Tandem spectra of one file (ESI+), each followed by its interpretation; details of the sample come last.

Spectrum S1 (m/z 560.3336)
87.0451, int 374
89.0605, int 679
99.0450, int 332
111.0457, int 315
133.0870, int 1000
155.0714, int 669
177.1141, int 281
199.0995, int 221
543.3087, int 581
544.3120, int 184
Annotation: Losses from the precursor: NH3 to 543.3087. Fragments with one fitting formula: 99.0450 C5H7O2+, 89.0605 C4H9O2+, 87.0451 C4H7O2+. Formula: undetermined. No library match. tR 3.7 min.

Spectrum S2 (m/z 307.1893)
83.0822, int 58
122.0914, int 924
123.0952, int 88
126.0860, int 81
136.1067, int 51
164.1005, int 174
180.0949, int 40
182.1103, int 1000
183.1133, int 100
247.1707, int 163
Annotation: Ion formula probably C18H27O4+. Another ion of the same compound would help confirm this. Some main peaks are unassigned, so the spectrum may be mixed. tR 4.7 min.

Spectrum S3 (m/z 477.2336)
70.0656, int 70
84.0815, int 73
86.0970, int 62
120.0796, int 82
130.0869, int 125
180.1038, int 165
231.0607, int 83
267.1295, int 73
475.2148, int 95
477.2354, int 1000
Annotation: Fragments with one fitting formula: 130.0869 C6H12NO2+, 86.0970 C5H12N+, 84.0815 C5H10N+, 70.0656 C4H8N+. Formula: undetermined. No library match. tR 3.6 min.

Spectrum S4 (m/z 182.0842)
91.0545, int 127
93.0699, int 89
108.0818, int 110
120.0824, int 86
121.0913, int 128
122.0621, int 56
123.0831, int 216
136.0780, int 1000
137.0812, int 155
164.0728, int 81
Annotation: Losses from the precursor: CH2O2 to 136.0780. Tentative formulas, best first: C6H16NO3S+ (score 0.50, explains 38%). Top candidate: [M+H]+ of C6H15NO3S. If C6H16NO3S+: assigned ions: 164.0728 C6H14NO2S+, 136.0780 C5H14NOS+, 122.0621 C4H12NOS+, 120.0824 C5H14NS+. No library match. tR 4.0 min.

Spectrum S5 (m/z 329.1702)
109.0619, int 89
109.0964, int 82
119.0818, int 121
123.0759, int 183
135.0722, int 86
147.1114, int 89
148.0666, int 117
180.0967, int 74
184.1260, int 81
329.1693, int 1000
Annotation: Ion formula probably C18H26NaO4+. tR 4.7 min.

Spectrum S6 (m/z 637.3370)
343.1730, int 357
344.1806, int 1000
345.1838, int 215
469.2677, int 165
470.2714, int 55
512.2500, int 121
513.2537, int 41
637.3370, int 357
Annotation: Formula: undetermined. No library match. tR 4.3 min.

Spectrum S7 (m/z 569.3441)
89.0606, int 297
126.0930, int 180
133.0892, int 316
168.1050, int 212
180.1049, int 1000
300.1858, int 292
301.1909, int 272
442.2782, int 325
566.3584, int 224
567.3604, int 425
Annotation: Fragments with one fitting formula: 89.0606 C4H9O2+. Formula: undetermined. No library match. tR 4.5 min.

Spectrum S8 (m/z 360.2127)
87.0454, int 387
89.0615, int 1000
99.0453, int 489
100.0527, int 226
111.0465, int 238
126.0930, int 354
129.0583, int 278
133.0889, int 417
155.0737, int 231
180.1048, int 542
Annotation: Ion formula probably C16H30N3O6+. The call may need more than this one scan. tR 4.0 min.

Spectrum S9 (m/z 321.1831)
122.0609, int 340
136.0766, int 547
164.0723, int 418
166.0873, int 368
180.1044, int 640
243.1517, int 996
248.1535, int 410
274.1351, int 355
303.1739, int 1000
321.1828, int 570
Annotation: Losses from the precursor: H2O to 303.1739. Tentative formulas, best first: C14H29N2O4S+ (score 0.24, explains 85%). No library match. tR 3.6 min.

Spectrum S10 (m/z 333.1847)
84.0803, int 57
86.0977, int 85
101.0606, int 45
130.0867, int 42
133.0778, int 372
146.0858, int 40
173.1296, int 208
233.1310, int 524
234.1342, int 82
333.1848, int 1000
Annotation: Fragments with one fitting formula: 101.0606 C5H9O2+, 84.0803 C5H10N+. Formula: undetermined. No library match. tR 3.7 min.

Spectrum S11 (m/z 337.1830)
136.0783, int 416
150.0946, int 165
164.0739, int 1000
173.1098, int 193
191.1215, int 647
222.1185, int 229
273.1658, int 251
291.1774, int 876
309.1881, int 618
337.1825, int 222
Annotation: Losses from the precursor: CO to 309.1881, CH2O2 to 291.1774, CH2O2 + H2O to 273.1658. Formula: undetermined. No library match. tR 4.2 min.

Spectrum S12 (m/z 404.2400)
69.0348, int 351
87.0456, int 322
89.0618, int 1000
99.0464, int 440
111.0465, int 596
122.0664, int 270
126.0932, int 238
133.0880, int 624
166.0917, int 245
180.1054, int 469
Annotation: Fragments with one fitting formula: 69.0348 C4H5O+. Formula: undetermined. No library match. tR 4.1 min.

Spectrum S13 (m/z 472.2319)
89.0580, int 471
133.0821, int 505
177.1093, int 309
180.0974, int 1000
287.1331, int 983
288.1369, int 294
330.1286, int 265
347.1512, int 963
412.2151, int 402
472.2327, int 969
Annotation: Fragments with one fitting formula: 89.0580 C4H9O2+. Formula: undetermined. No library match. tR 4.7 min.

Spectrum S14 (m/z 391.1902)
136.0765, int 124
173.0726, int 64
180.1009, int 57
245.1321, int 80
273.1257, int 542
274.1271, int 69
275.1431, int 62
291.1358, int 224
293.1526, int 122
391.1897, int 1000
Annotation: Losses from the precursor: C6H10O4 to 245.1321. Formula: undetermined. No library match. tR 3.6 min.

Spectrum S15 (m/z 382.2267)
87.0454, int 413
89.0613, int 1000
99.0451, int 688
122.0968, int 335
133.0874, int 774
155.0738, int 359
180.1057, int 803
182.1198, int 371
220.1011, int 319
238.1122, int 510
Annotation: Fragments with one fitting formula: 122.0968 C8H12N+, 99.0451 C5H7O2+. Formula: undetermined. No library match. tR 4.0 min.

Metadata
Species: Homo sapiens
MS platform: maXis
Study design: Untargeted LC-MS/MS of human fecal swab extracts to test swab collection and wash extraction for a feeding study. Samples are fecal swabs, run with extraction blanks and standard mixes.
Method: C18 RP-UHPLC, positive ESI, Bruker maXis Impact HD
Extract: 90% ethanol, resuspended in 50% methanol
Material: feces (swab extract)
Project: feeding study
